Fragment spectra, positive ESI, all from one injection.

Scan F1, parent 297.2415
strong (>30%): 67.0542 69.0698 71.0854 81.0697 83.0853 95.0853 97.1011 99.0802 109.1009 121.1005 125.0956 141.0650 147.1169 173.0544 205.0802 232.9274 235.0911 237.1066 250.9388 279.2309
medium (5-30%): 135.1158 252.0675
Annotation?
Neutral losses: H2O to 279.2309. Assigned ions: 279.2309 C18H31O2+, 81.0697 C6H9+. The ion is C18H33O3+. (p = 1.00). tR 2.5 min.

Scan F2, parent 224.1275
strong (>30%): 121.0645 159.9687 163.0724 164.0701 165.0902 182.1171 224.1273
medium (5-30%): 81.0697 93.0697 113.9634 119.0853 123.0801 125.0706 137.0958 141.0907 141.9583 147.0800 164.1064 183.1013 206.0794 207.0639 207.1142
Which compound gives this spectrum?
Neutral losses: C2H2O to 182.1171, C2H4O2 to 164.1064. The ion is C12H18NO3+. A better scan would help confirm this. (p = 0.97). tR 2.5 min.

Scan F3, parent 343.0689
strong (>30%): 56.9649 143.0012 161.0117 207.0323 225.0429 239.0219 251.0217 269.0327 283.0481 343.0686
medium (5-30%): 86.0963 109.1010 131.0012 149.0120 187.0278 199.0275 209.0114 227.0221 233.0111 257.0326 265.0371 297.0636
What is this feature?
Likely metal adduct ion. (p = 0.70). tR 2.5 min.

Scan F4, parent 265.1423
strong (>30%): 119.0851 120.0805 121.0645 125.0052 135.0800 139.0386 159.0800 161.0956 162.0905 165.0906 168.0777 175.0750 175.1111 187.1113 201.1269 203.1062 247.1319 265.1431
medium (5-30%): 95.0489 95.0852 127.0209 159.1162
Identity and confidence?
Neutral losses: H2O to 247.1319, CH2O2 + H2O to 201.1269, C6H10O4 to 119.0851. By mass alone: 159.1162 C12H15+, 139.0386 C7H7O3+, 135.0800 C9H11O+, 121.0645 C8H9O+, 120.0805 C8H10N+, 119.0851 C9H11+, 95.0852 C7H11+, 95.0489 C6H7O+. Commonly read as 120.0805 (phenylalanine immonium), though other structures fit. tR 2.6 min.

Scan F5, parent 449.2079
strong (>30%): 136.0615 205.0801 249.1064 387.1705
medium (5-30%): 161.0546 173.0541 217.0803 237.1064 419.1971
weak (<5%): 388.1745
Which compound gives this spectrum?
Neutral losses: CH2O to 419.1971. By mass alone: 136.0615 C5H6N5+. Commonly read as 136.0615 (protonated adenine), though other structures fit. tR 2.6 min.

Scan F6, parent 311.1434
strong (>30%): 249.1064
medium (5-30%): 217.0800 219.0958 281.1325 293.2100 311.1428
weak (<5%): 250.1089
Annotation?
Neutral losses: CH2O to 281.1325. Ion C10H20N6NaO4+, likely [M+Na]+ of C10H20N6O4; structure open. Another ion of the same compound would help confirm this. (p = 0.75). tR 2.6 min.

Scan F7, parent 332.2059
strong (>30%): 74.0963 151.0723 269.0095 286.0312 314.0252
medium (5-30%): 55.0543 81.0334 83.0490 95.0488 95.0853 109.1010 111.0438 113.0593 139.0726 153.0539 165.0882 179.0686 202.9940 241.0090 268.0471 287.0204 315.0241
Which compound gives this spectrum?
Tentative composition C16H30NO6+. A better scan would help confirm this. Much of the strong signal is not assigned to this ion. tR 2.6 min.

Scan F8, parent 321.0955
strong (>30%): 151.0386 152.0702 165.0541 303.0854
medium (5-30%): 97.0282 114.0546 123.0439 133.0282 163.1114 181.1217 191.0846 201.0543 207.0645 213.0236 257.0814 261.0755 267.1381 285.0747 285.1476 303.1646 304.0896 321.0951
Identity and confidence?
Neutral losses: H2O to 303.0854, 2 H2O to 285.0747. Fragment formulas: 303.0854 C16H15O6+, 165.0541 C9H9O3+, 151.0386 C8H7O3+. Ion C16H17O7+, likely [M+H]+ of C16H16O7; structure open. (p = 0.76). tR 2.6 min.
Structure candidates for C16H16O7 [M+H]+, most likely first: 4'-Methyl-epigallocatechin, COc1c(O)cc(C2Oc3cc(O)cc(O)c3CC2O)cc1O, p=0.08; Oc1cc(O)c2c(c1)OC(Cc1cc(O)c(O)c(O)c1)C(O)C2, p=0.06; not listed, p=0.86

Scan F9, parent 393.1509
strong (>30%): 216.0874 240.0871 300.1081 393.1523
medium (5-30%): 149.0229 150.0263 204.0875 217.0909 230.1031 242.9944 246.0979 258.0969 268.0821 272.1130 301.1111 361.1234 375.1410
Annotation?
Assigned ions: 300.1081 C14H14N5O3+, 240.0871 C12H10N5O+, 216.0874 C10H10N5O+, 149.0229 C8H5O3+. Tentatively COC(=O)NC(C(=O)OC)C(O)Cc1c(C)nc2n(C)c3nc[nH]c3c(=O)n12 (C16H20N6O6, [M+H]+). Likely class: Carboxylic acids and derivatives. (p = 0.66). tR 2.6 min.
Structure candidates for C16H20N6O6 [M+H]+, most likely first: COC(=O)NC(C(=O)OC)C(O)Cc1c(C)nc2n(C)c3nc[nH]c3c(=O)n12, p=0.66; COC(=O)NC(CC(O)c1c(C)nc2n(C)c3nc[nH]c3c(=O)n12)C(=O)OC (in silico), p=0.03; not listed, p=0.31

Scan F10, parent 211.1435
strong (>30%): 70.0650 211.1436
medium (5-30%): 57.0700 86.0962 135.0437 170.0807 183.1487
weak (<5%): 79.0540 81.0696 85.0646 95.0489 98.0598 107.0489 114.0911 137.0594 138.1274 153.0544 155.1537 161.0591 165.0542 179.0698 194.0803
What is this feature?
Neutral losses: CO to 183.1487. Fragment formulas: 183.1487 C10H19N2O+, 70.0650 C4H8N+, 57.0700 C4H9+. Ion C11H19N2O2+, likely [M+H]+ of C11H18N2O2; structure open. Likely class: Carboxylic acids and derivatives. (p = 0.81). tR 2.6 min.
Structure candidates for C11H18N2O2 [M+H]+, most likely first: Cyclo(proline-leucine), CC(C)CC1NC(=O)C2CCCN2C1=O, p=0.35; not listed, p=0.65

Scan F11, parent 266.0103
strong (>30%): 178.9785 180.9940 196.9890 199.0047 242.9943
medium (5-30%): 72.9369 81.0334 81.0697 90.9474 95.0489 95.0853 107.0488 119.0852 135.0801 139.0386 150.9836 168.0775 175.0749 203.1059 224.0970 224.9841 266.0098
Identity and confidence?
Probably not a sample metabolite as such: iron adduct ion, FeC10H12NO4+. (p = 0.75). tR 2.7 min.

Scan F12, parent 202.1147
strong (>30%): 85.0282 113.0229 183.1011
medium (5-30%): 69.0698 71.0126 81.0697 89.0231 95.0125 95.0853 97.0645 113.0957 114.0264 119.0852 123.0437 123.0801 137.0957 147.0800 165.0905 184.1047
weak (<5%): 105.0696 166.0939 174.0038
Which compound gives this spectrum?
Ion C10H17O4+, likely [M+H]+ of C10H16O4; structure open. What was isolated is the M+1 isotope of that ion. (p = 0.87). tR 2.7 min.

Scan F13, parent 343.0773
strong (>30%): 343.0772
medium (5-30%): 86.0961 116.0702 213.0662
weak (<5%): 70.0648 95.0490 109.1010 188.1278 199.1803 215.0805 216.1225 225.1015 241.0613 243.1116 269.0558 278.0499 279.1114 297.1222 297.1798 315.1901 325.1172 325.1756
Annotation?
By mass alone: 116.0702 C5H10NO2+, 109.1010 C8H13+, 95.0490 C6H7O+, 86.0961 C5H12N+, 70.0648 C4H8N+. Commonly read as 86.0961 (leucine or isoleucine immonium), 70.0648 (proline immonium), though other structures fit. tR 2.7 min.

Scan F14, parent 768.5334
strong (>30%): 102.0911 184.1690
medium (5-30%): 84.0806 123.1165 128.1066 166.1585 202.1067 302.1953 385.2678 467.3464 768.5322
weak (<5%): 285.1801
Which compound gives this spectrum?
By mass alone: 166.1585 C11H20N+, 128.1066 C7H14NO+, 123.1165 C9H15+, 102.0911 C5H12NO+, 84.0806 C5H10N+. Commonly read as 84.0806 (lysine or pipecolate immonium), though other structures fit. tR 2.7 min.

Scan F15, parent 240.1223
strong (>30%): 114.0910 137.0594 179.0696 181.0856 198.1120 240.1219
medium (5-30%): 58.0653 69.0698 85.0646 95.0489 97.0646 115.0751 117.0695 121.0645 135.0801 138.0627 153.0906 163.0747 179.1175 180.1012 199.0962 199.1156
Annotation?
Neutral losses: C2H2O to 198.1120, C2H4O2 to 180.1012. Fragment formulas: 198.1120 C10H16NO3+, 181.0856 C10H13O3+, 137.0594 C8H9O2+, 114.0910 C6H12NO+. Ion C12H18NO4+, likely [M+H]+ of C12H17NO4; structure open. (p = 0.73). tR 2.7 min.

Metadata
Species: Alternaria
Acquired on: Q Exactive
Time: 3 weeks
Extract: ethyl acetate
Material: fungal culture extract
Method: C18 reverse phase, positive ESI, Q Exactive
Study: Chemical and Genetic Fungal Diversity
